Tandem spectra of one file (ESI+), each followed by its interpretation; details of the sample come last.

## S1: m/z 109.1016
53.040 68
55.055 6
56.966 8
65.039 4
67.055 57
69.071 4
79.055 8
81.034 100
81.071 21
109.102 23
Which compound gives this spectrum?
Precursor loses C2H4 to 81.071, C3H6 to 67.055, C4H8 to 53.040. Formula: undetermined. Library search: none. CE 27.5.

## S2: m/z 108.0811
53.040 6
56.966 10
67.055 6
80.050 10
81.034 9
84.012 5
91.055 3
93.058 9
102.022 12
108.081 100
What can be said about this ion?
Ion formula probably C7H10N+. CE 27.5.
Peak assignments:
m/z 53.040 C4H5+ loss of C3H5N
m/z 67.055 C5H7+ loss of C2H3N
m/z 80.050 C5H6N+ loss of C2H4
m/z 91.055 C7H7+ loss of NH3
m/z 93.058 C6H7N+•
m/z 108.081 precursor

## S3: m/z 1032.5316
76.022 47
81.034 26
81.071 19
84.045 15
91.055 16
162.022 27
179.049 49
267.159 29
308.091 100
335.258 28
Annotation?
Small ions: 91.055 C7H7+. Formula: undetermined. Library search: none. CE 27.5.

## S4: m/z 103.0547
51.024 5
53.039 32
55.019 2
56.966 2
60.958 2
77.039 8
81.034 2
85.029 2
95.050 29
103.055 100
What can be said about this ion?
Formula: undetermined. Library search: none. CE 27.5.

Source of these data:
Study organism: Punica granatum
MS platform: Q Exactive
Study: Reference metabolome of Punica granatum, several tissues, redundant spectra removed
